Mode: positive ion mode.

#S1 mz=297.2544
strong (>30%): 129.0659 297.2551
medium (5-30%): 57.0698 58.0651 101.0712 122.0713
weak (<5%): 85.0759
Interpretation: Best ion formula, uncertain: C17H33N2O2+. (p = 0.73). Retention 9.3 min.
Structure candidates for C17H32N2O2 [M+H]+, most likely first: 0.20 3-dodecyl-5,5-dimethylimidazolidine-2,4-dione, CCCCCCCCCCCCN1C(=O)NC(C)(C)C1=O; 0.80 something else
Peaks: 57.0698: C4H9+; 58.0651: C3H8N+; 85.0759: C4H9N2+; 101.0712: C4H9N2O+; 129.0659: C5H9N2O2+; 297.2551: C17H33N2O2+ precursor

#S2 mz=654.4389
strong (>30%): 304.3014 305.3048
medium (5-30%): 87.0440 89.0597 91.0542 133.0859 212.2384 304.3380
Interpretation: Best ion formula, uncertain: C30H65NNaO12+. Another ion of the same compound would help confirm this. (p = 0.87). Retention 9.3 min.
Peaks: 87.0440: C4H7O2+; 89.0597: C4H9O2+; 91.0542: C7H7+; 133.0859: C6H13O3+

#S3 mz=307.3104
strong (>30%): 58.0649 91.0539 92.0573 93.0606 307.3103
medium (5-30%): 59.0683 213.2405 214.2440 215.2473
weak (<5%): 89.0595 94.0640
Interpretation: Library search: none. No formula scored well. By mass alone: 91.0539 C7H7+, 58.0649 C3H8N+. Often a marker: 91.0539 (benzyl or tropylium); isomers are possible. Retention 9.3 min.

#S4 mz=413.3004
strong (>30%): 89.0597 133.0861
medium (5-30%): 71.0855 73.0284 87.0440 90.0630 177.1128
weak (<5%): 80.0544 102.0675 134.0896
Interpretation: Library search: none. No formula scored well. By mass alone: 133.0861 C6H13O3+, 89.0597 C4H9O2+, 87.0440 C4H7O2+, 73.0284 C3H5O2+, 71.0855 C5H11+. Often a marker: 133.0861 (polyethylene glycol unit), 89.0597 (polyethylene glycol unit); isomers are possible. Retention 9.3 min.

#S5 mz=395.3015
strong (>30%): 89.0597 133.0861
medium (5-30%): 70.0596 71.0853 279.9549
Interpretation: Likely CCCCCCCCOCCOCCOCCOCCOCCOCCO (C20H42O7, [M+H]+). Class: Organooxygen compounds. (p = 0.71). Retention 9.3 min.
Structure candidates for C20H42O7 [M+H]+, most likely first: 0.71 CCCCCCCCOCCOCCOCCOCCOCCOCCO; 0.29 something else
Peaks: 71.0853: C5H11+; 89.0597: C4H9O2+; 133.0861: C6H13O3+

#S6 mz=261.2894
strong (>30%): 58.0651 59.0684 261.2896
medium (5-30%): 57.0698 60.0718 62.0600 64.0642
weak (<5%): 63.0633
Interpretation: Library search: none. No formula scored well. By mass alone: 62.0600 C2H8NO+, 58.0651 C3H8N+, 57.0698 C4H9+. Retention 9.3 min.

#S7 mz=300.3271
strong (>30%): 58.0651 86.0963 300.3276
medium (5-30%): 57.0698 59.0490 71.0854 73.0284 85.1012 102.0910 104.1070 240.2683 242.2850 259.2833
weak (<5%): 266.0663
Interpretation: Best ion formula, uncertain: C19H42NO+. Another ion of the same compound would help confirm this. (p = 0.53). Retention 9.4 min.
Peaks: 57.0698: C4H9+; 58.0651: C3H8N+; 59.0490: C3H7O+; 71.0854: C5H11+; 85.1012: C6H13+; 86.0963: C5H12N+; 102.0910: C5H12NO+; 104.1070: C5H14NO+; 240.2683: C16H34N+ (C3H8O lost); 242.2850: C16H36N+ (C3H6O lost); 300.3276: C19H42NO+ precursor

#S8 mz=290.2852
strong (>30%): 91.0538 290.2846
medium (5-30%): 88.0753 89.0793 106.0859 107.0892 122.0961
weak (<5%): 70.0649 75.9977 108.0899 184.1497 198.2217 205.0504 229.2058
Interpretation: Best ion formula, uncertain: C20H36N+. (p = 0.88). Retention 9.4 min.
Peaks: 70.0649: C4H8N+; 91.0538: C7H7+; 122.0961: C8H12N+; 198.2217: C13H28N+ (C7H8 lost); 290.2846: C20H36N+ precursor

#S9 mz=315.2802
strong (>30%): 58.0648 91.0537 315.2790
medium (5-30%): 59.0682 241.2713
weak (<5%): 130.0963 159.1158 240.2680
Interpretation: Best ion formula, uncertain: C21H35N2+. (p = 0.57). Retention 9.4 min.
Peaks: 58.0648: C3H8N+; 91.0537: C7H7+; 315.2790: C21H35N2+ precursor

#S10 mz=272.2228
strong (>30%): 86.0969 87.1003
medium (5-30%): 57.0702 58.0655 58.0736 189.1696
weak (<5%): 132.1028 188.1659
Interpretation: Ion C15H30NO3+, likely [M+H]+ of C15H29NO3; structure open. Class: Carboxylic acids and derivatives. (p = 0.86). Retention 9.5 min.
Peaks: 57.0702: C4H9+; 58.0655: C3H8N+; 86.0969: C5H12N+

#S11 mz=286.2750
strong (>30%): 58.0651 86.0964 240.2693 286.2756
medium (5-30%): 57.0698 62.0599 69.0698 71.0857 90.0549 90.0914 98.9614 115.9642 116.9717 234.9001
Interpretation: Ion C17H36NO2+, likely [M+H]+ of C17H35NO2; structure open. (p = 0.86). Retention 9.5 min.
Peaks: 57.0698: C4H9+; 58.0651: C3H8N+; 62.0599: C2H8NO+; 69.0698: C5H9+; 71.0857: C5H11+; 86.0964: C5H12N+; 90.0549: C3H8NO2+; 90.0914: C4H12NO+; 240.2693: C16H34N+ (CH2O2 lost); 286.2756: C17H36NO2+ precursor

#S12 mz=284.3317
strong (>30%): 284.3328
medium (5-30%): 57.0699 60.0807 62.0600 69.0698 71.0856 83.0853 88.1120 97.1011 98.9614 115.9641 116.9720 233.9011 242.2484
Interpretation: Ion formula C19H42N+; adduct and structure open. Retention 9.7 min.

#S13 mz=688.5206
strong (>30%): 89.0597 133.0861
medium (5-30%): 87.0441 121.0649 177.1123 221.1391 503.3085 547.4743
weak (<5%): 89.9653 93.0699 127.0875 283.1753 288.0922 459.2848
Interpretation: Ion C34H74NO12+, likely [M+NH4]+ of C34H70O12; structure open. Class: Organooxygen compounds. (p = 0.86). Retention 9.7 min.
Structure candidates for C34H70O12 [M+NH4]+, most likely first: 0.36 CCCCCCCCCCCCOCCOCCOCCOCCOCCOCCOCCOCCOCCOCCOCCO; 0.04 CCCCCCCCCCC(C)OCCOCCOCCOCCOCCOCCOCCOCCOCCOCCOCCO (in silico); 0.60 something else
Peaks: 87.0441: C4H7O2+; 89.0597: C4H9O2+; 93.0699: C7H9+; 121.0649: C8H9O+; 133.0861: C6H13O3+; 177.1123: C8H17O4+; 221.1391: C10H21O5+

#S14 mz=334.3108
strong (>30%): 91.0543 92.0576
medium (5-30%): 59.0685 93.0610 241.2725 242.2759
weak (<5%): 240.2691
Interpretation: Ion formula C22H40NO+; adduct and structure open. Some main peaks are unassigned, so the spectrum may be mixed. Retention 9.7 min.

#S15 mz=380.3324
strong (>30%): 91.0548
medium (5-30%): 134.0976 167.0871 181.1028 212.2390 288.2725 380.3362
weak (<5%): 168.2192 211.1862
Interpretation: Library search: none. Tentative formulas, best first: C27H42N+ (28% of fragment height). By mass alone: 91.0548 C7H7+. Often a marker: 91.0548 (benzyl or tropylium); isomers are possible. Retention 9.7 min.

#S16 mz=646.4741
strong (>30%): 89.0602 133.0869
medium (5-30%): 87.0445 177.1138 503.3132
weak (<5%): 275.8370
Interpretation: Best ion formula, uncertain: C31H68NO12+. Another ion of the same compound would help confirm this. (p = 0.65). Retention 9.7 min.
Peaks: 87.0445: C4H7O2+; 89.0602: C4H9O2+; 177.1138: C11H15NO+•

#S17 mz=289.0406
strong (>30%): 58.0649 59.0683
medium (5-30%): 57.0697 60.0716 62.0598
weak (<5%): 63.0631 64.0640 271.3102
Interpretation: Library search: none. No formula scored well. By mass alone: 62.0598 C2H8NO+, 58.0649 C3H8N+, 57.0697 C4H9+. Retention 9.7 min.

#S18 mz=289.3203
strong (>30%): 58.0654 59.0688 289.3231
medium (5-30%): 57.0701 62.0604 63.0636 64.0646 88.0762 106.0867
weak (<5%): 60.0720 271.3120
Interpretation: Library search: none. No formula scored well. By mass alone: 88.0762 C4H10NO+, 62.0604 C2H8NO+, 58.0654 C3H8N+, 57.0701 C4H9+. Retention 9.8 min.

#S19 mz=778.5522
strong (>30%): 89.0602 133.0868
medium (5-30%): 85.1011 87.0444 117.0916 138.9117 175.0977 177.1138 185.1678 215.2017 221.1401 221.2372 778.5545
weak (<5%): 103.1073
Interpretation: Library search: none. No formula scored well. By mass alone: 89.0602 C4H9O2+, 87.0444 C4H7O2+, 85.1011 C6H13+. Often a marker: 89.0602 (polyethylene glycol unit); isomers are possible. Retention 9.8 min.

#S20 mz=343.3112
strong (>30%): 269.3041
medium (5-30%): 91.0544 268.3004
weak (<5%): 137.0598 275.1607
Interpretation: Ion formula C23H39N2+; adduct and structure open. This scan alone may not settle the call. Some main peaks are unassigned, so the spectrum may be mixed. Retention 9.8 min.

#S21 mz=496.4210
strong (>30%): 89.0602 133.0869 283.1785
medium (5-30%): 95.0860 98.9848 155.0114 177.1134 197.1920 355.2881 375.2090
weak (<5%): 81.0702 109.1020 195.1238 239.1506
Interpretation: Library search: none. No formula scored well. By mass alone: 95.0860 C7H11+, 89.0602 C4H9O2+. Often a marker: 89.0602 (polyethylene glycol unit); isomers are possible. Retention 9.8 min.

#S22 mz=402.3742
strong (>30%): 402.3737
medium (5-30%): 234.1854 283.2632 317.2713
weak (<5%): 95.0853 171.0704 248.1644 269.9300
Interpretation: Best ion formula, uncertain: C27H48NO+. (p = 0.75). Retention 9.8 min.
Structure candidates for C27H47NO [M+H]+, most likely first: 0.12 CC(C)CCCC(C)C1CCC2C3C(C)CC4NC(=O)CCC4(C)C3CCC12C; 0.88 something else
Peaks: 95.0853: C7H11+; 234.1854: C15H24NO+; 317.2713: C21H35NO+•; 402.3737: C27H48NO+ precursor

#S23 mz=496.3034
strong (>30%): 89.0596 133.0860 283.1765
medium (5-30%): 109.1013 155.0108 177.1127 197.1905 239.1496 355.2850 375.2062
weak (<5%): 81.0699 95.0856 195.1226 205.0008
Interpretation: Best ion formula, uncertain: C23H47NO8P+. (p = 0.58). Retention 9.8 min.
Peaks: 81.0699: C6H9+; 89.0596: C4H9O2+; 95.0856: C7H11+; 109.1013: C8H13+; 133.0860: C6H13O3+; 155.0108: C3H8O5P+; 177.1127: C8H17O4+; 195.1226: C8H19O5+; 197.1905: C13H25O+; 355.2850: C21H39O4+

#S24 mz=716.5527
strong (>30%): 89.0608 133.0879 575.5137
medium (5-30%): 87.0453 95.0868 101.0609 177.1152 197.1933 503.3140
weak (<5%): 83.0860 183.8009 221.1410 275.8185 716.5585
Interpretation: Best ion formula, uncertain: C36H78NO12+. This scan alone may not settle the call. Retention 10.0 min.

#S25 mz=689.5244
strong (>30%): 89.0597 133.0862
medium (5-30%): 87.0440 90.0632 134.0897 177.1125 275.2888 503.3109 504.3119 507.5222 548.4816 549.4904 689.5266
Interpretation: Best ion formula, uncertain: C34H74NO12+. Class: Organooxygen compounds. The selected precursor is its M+1 isotope peak. (p = 0.85). Retention 10.0 min.

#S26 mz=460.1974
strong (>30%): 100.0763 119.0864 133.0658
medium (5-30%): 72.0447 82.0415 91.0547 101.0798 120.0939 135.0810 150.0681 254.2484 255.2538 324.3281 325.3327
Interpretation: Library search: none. No formula scored well. By mass alone: 91.0547 C7H7+, 72.0447 C3H6NO+. Retention 10.1 min.

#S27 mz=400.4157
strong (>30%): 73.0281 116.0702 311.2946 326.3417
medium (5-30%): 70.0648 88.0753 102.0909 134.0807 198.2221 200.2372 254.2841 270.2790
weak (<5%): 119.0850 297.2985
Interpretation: Best ion formula, uncertain: C25H54NO2+. (p = 0.51). Retention 10.1 min.
Peaks: 70.0648: C4H8N+; 73.0281: C3H5O2+; 88.0753: C4H10NO+; 102.0909: C5H12NO+; 198.2221: C13H28N+; 200.2372: C13H30N+; 254.2841: C17H36N+; 270.2790: C17H36NO+; 326.3417: C21H44NO+ (C4H10O lost)

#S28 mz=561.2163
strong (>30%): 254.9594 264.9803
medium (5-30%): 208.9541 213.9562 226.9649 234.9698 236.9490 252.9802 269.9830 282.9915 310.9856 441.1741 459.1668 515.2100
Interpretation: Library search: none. Tentative formulas, best first: C23H38NaO14+ (97% of fragment height). Retention 10.1 min.

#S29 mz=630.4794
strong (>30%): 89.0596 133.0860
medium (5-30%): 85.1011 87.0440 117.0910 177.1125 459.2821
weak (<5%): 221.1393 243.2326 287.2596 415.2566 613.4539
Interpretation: [M+NH4]+ of C31H64O11; a weak lead is CCCCCCCCCCCOCCOCCOCCOCCOCCOCCOCCOCCOCCOCCO or something close to it. Class: Organooxygen compounds. (p = 0.57). Retention 10.6 min.
Structure candidates for C31H64O11 [M+NH4]+, most likely first: 0.57 CCCCCCCCCCCOCCOCCOCCOCCOCCOCCOCCOCCOCCOCCO; 0.43 something else
Peaks: 85.1011: C6H13+; 87.0440: C4H7O2+; 89.0596: C4H9O2+; 117.0910: C6H13O2+; 133.0860: C6H13O3+; 177.1125: C8H17O4+

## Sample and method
Source: Burkholderia
Mass spectrometer: Orbitrap ID-X
Preparation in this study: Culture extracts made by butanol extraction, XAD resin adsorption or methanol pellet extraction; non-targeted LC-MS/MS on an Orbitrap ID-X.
Run details: extract: butanol; method: Orbitrap ID-X LC-MS/MS; genotype: empty vector control
Data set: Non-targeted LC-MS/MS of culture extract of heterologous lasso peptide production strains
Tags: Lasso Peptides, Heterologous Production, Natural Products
